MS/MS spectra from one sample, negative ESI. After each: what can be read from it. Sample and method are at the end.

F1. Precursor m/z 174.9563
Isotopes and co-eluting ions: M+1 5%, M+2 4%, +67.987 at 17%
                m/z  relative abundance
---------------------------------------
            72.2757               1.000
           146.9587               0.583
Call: Reads as inorganic or metal-containing ion. A better scan would help confirm this. tR 14.3 min. Energy setting: 15.

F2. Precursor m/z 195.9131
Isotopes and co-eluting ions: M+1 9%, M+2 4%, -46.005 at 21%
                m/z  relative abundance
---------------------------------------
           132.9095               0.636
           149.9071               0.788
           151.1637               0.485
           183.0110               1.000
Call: Ion formula C5HCl3NO-; adduct and structure open. A better scan would help confirm this. Some main peaks are unassigned, so the spectrum may be mixed. tR 13.7 min. Energy setting: 15.

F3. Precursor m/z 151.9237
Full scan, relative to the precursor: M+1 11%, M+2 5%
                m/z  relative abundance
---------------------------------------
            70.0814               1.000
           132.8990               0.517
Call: Reads as inorganic or metal-containing ion. A better scan would help confirm this. tR 14.3 min. Energy setting: 15.

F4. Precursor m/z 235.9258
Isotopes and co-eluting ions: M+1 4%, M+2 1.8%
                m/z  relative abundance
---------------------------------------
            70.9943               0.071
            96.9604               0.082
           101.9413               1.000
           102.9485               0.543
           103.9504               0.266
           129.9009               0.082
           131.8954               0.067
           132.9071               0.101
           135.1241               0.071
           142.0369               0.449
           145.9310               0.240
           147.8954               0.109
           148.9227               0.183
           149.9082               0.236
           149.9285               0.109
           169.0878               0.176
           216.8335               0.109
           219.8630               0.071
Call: Reads as inorganic or metal-containing ion. A better scan would help confirm this. tR 13.6 min. Energy setting: 15.

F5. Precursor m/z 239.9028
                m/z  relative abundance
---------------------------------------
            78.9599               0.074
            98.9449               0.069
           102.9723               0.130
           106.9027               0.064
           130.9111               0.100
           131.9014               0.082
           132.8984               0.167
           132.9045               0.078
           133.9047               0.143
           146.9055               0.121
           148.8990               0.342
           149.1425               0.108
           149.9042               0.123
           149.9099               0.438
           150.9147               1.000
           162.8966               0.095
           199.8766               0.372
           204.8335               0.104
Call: Reads as inorganic or metal-containing ion. A better scan would help confirm this. tR 13.8 min. Energy setting: 15.

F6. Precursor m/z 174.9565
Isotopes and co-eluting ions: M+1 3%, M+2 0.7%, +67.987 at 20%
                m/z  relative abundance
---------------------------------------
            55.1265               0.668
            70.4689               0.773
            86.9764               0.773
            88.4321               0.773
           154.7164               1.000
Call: Reads as inorganic or metal-containing ion. A better scan would help confirm this. tR 14.2 min. Energy setting: 15.

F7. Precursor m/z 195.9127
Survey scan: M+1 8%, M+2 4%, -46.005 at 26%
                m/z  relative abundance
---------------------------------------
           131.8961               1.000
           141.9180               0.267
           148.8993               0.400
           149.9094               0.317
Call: Reads as inorganic or metal-containing ion. A better scan would help confirm this. tR 14.1 min. Energy setting: 15.

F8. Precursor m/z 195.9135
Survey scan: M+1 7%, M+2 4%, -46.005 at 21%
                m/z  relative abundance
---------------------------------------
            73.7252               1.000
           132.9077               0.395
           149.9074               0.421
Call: Reads as inorganic or metal-containing ion. tR 14.2 min. Energy setting: 15.

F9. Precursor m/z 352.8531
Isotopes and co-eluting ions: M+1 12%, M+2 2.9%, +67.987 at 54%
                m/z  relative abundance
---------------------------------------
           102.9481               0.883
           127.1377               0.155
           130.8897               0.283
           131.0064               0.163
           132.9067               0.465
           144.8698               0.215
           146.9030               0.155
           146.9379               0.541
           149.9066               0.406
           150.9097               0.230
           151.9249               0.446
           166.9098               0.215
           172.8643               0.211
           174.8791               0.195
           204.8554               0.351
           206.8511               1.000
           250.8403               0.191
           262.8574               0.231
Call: Reads as inorganic or metal-containing ion. A better scan would help confirm this. tR 13.7 min. Energy setting: 15.

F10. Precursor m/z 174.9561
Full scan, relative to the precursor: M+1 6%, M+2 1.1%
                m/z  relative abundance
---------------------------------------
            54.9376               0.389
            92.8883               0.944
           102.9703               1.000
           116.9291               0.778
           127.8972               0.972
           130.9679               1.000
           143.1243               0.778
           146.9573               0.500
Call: Reads as inorganic or metal-containing ion. A better scan would help confirm this. tR 13.6 min. Energy setting: 15.

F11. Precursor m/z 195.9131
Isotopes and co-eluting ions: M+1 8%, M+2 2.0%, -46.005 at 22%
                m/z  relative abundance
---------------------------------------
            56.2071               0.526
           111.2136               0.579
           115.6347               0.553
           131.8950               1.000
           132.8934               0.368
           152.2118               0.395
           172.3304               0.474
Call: Reads as inorganic or metal-containing ion. tR 14.0 min. Energy setting: 15.

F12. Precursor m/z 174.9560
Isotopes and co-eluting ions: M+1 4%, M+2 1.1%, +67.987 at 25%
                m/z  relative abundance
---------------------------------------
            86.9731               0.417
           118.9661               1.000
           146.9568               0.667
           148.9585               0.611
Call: Reads as inorganic or metal-containing ion. A better scan would help confirm this. tR 14.4 min. Energy setting: 15.

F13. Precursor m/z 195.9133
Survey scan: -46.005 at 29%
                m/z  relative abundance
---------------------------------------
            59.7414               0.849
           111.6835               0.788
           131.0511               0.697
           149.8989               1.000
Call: Ion formula C5HCl3NO-; adduct and structure open. A better scan would help confirm this. Some main peaks are unassigned, so the spectrum may be mixed. tR 13.9 min. Energy setting: 15.

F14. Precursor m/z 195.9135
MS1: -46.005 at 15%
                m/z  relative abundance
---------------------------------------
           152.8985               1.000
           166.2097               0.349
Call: Ion formula probably C5HCl3NO-. A better scan would help confirm this. Some main peaks are unassigned, so the spectrum may be mixed. tR 14.4 min. Energy setting: 15.

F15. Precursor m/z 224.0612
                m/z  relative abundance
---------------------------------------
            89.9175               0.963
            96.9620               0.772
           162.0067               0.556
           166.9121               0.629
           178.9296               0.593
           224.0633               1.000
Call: Reads as multiply charged ion. Another ion of the same compound would help confirm this. tR 13.7 min. Energy setting: 15.

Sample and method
MS platform: Waters SYNAPT G2-S
